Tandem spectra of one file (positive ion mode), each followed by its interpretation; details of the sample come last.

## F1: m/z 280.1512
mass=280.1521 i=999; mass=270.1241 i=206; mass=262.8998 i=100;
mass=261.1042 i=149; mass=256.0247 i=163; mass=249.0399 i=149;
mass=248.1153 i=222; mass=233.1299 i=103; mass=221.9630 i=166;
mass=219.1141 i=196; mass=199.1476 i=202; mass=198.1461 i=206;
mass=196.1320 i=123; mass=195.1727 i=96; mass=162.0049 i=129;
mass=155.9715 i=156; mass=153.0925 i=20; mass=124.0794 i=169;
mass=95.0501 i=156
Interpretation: Ion formula probably C13H23NNaO4+. This ion alone may not settle the call. Retention time: 2.7 min.

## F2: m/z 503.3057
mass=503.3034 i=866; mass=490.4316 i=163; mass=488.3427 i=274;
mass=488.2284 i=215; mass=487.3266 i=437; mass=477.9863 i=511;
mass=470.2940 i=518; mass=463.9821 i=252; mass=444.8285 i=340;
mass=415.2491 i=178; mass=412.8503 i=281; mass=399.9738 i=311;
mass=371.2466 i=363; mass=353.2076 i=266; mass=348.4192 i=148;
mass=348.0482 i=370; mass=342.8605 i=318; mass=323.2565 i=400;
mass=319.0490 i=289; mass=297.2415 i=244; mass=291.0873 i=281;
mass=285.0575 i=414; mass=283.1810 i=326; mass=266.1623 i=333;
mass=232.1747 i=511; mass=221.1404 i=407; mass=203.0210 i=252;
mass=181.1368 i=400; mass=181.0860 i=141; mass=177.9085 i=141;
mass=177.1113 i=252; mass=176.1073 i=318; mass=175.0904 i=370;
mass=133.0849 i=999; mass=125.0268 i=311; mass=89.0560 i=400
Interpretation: Ion formula C22H47O12+; adduct and structure open. A better scan would help confirm this. Some main peaks are unassigned, so the spectrum may be mixed. Retention time: 2.7 min.

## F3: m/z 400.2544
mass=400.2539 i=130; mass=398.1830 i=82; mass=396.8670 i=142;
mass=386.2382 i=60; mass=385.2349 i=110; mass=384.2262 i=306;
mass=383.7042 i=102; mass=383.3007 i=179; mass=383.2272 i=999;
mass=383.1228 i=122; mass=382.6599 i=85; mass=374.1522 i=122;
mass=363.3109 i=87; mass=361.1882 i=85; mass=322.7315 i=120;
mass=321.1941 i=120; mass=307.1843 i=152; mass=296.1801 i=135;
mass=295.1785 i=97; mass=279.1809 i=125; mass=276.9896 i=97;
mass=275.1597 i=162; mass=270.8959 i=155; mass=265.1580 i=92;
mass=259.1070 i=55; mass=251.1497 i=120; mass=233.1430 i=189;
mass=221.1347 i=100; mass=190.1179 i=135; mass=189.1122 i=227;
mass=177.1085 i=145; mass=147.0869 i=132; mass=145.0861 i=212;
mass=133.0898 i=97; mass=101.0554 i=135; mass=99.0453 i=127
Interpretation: Neutral losses: NH3 to 383.2272. Low-mass fragments fit 99.0453 C5H7O2+. Retention time: 2.8 min.

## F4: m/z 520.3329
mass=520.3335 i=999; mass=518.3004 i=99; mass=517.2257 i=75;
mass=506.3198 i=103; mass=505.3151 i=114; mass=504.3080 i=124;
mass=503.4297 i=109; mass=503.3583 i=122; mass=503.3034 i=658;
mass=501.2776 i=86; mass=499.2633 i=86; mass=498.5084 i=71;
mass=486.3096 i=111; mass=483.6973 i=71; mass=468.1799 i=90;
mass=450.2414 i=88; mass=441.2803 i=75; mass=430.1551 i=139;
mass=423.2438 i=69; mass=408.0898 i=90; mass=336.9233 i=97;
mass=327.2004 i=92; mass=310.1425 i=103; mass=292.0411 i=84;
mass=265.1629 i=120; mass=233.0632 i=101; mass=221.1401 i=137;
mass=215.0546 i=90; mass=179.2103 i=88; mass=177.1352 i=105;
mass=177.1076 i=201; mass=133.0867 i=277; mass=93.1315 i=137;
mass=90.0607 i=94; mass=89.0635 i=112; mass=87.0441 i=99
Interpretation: Main product ions: 503.3034 C22H47O12+, 327.2004 C14H31O8+, 265.1629 C12H25O6+, 233.0632 C9H13O7+, 133.0867 C6H13O3+, 87.0441 C4H7O2+. Ion formula probably C22H50NO12+. Retention time: 2.8 min.

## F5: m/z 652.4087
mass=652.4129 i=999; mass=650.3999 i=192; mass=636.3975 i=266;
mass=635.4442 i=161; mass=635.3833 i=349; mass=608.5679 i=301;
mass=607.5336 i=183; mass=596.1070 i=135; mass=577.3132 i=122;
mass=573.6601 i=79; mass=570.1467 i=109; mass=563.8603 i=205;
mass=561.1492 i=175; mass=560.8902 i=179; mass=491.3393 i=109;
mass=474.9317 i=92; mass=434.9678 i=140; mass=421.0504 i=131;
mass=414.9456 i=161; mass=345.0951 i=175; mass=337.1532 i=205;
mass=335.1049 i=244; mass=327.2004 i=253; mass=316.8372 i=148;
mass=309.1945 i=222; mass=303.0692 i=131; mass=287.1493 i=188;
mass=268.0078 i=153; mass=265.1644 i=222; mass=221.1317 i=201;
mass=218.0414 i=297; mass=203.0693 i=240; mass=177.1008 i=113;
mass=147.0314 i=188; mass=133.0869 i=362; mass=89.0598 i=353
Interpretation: Ion formula probably C28H62NO15+. A better scan would help confirm this. Retention time: 2.8 min.

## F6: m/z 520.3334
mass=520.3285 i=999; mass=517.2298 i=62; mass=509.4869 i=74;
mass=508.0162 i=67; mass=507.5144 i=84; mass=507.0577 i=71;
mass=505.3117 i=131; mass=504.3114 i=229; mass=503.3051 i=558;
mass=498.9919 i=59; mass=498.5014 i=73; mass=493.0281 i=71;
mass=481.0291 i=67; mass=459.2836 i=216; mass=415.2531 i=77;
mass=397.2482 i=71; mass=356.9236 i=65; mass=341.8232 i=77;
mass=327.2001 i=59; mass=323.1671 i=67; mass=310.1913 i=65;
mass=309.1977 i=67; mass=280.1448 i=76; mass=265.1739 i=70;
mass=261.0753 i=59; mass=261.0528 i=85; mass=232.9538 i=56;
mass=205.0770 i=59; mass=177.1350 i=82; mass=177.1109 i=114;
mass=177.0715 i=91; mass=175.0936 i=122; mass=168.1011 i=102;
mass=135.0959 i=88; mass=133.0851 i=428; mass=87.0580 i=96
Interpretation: Tentatively undecaethylene glycol, OCCOCCOCCOCCOCCOCCOCCOCCOCCOCCOCCO (C22H46O12, [M+NH4]+). Retention time: 2.8 min.

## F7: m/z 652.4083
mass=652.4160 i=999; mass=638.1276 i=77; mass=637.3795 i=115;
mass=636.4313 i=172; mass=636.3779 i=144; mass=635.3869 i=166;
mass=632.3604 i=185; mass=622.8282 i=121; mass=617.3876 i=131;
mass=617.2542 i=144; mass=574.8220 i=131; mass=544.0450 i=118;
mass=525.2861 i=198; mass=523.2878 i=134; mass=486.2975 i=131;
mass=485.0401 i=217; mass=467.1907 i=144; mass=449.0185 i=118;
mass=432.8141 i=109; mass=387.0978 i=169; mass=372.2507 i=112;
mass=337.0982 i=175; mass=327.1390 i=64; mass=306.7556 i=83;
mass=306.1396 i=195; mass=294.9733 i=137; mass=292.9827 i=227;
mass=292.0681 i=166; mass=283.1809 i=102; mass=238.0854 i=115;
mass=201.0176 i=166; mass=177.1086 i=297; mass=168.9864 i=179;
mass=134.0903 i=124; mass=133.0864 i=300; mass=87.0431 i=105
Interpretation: Ion formula probably C28H62NO15+. A better scan would help confirm this. Retention time: 2.8 min.

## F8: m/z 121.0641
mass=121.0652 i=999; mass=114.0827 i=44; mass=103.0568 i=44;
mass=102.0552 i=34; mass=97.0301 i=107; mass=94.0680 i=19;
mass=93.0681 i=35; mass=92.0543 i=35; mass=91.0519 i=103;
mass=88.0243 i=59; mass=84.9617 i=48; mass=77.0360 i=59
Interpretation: Ion formula C8H9O+; adduct and structure open. A better scan would help confirm this. Retention time: 2.8 min.

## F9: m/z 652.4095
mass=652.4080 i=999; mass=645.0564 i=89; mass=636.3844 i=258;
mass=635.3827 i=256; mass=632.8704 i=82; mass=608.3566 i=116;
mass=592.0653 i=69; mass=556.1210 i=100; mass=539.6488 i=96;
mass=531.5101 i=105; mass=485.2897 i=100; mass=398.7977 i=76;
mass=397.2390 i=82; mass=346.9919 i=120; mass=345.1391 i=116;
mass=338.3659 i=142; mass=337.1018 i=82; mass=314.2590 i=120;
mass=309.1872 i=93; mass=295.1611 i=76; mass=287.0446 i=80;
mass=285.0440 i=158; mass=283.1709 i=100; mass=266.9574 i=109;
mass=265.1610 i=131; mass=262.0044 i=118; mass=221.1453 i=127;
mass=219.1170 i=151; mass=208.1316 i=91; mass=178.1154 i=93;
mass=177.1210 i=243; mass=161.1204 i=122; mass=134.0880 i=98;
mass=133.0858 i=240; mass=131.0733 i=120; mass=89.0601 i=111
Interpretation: Ion formula probably C28H62NO15+. A better scan would help confirm this. Retention time: 2.9 min.

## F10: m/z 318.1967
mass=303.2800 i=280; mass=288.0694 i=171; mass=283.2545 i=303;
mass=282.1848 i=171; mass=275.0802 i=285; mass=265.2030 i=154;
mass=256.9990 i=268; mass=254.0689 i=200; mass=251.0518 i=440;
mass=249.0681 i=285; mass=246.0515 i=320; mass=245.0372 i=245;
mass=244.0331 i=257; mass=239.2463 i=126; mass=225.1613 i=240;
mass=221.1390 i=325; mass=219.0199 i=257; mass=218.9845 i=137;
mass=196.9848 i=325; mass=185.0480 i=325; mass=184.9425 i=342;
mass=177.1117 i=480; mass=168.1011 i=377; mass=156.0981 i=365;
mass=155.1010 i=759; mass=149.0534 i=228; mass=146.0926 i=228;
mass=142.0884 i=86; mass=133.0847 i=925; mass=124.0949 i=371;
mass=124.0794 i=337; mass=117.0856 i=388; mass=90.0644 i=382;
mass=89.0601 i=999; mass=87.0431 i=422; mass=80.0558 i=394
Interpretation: Low-mass fragments fit 89.0601 C4H9O2+, 87.0431 C4H7O2+. Possible markers: 89.0601 (polyethylene glycol unit). Retention time: 2.9 min.

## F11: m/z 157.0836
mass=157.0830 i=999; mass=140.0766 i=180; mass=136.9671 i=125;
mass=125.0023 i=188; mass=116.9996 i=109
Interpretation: Ion formula probably C6H14NaO3+. This ion alone may not settle the call. Retention time: 2.9 min.

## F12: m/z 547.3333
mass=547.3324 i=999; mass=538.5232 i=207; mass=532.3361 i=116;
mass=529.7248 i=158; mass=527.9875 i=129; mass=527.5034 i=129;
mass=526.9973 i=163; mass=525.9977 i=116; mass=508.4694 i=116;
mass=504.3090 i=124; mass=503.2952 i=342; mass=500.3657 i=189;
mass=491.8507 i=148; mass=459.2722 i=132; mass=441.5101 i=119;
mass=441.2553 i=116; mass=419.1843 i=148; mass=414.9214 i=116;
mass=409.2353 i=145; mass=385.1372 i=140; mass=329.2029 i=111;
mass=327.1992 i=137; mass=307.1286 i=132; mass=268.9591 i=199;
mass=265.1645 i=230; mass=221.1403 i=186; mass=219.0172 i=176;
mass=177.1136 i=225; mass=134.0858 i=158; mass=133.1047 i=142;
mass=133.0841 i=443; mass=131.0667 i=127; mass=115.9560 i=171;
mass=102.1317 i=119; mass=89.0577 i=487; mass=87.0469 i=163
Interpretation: Ion formula probably C24H51O13+. A better scan would help confirm this. Some main peaks are unassigned, so the spectrum may be mixed. Retention time: 2.9 min.

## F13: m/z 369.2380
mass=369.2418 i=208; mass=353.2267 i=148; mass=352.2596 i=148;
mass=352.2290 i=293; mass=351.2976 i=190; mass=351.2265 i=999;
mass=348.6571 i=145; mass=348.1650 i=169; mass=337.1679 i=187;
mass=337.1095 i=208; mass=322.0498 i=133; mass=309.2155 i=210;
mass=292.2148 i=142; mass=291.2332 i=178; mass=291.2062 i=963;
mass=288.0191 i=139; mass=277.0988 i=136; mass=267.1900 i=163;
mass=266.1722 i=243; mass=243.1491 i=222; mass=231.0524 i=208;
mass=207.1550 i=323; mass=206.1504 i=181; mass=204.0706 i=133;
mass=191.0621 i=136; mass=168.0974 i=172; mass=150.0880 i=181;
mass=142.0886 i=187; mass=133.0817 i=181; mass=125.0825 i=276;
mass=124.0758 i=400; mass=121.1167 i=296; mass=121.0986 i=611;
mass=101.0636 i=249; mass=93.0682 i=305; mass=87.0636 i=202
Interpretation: Neutral losses: H2O to 351.2265, C2H4O2 to 309.2155. Retention time: 2.9 min.

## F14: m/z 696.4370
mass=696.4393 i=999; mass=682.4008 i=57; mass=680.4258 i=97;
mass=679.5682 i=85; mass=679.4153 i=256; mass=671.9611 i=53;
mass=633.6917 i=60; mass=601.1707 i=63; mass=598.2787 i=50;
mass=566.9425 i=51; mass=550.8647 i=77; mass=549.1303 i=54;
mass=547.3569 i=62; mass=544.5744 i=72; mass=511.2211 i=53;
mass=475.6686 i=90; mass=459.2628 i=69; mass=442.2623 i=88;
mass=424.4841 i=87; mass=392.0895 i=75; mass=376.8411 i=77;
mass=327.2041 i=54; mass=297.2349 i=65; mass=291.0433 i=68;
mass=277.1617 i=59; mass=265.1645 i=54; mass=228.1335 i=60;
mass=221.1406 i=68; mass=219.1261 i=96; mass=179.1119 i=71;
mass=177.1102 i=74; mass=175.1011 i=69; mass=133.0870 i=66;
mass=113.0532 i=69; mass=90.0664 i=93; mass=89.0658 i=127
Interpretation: Ion formula probably C30H66NO16+. A better scan would help confirm this. Retention time: 3.0 min.

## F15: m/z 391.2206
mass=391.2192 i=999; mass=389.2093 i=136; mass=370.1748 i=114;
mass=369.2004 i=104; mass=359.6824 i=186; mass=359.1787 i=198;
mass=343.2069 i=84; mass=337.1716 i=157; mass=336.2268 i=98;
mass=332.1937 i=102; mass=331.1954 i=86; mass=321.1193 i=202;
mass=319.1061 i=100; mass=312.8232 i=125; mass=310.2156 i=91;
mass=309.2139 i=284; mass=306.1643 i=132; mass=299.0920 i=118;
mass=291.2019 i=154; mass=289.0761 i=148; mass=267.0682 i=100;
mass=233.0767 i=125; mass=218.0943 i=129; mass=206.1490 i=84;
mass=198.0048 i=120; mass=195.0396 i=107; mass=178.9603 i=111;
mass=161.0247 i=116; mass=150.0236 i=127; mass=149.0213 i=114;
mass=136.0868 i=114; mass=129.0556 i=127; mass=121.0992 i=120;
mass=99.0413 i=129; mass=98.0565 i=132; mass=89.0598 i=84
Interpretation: Low-mass fragments fit 89.0598 C4H9O2+. Possible markers: 89.0598 (polyethylene glycol unit). Retention time: 3.0 min.

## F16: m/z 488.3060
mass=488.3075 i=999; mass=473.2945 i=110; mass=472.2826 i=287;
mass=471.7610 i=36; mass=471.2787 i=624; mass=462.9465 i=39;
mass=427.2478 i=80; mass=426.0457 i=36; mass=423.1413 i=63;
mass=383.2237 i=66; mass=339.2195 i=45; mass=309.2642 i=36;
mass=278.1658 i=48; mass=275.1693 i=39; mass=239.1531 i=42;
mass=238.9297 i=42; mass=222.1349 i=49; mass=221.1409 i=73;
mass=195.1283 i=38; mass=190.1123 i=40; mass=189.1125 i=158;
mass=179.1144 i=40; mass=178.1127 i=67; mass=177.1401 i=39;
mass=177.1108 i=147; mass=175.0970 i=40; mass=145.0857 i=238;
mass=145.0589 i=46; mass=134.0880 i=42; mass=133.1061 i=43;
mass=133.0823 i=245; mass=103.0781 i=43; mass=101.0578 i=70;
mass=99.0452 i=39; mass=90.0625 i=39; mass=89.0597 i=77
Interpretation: Neutral losses: NH3 to 471.2787. Low-mass fragments fit 99.0452 C5H7O2+, 89.0597 C4H9O2+. Retention time: 3.0 min.

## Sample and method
Study organism: Homo sapiens
Acquired on: maXis
Study design: Personal beauty products brought in by volunteers were analysed by LC-MS/MS to catalogue ingredients that later appear on skin. The products were sampled before the study (T0) and when volunteers returned to their normal routine (weeks 7-9). Each run is one product from one volunteer.
Preparation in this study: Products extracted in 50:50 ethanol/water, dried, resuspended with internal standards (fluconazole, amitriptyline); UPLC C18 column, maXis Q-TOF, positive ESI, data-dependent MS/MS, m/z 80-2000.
Run details: method: UPLC-Q-TOF maXis positive mode; material: personal beauty product
Data set: Personal Beauty products used during T0 and T7-T9
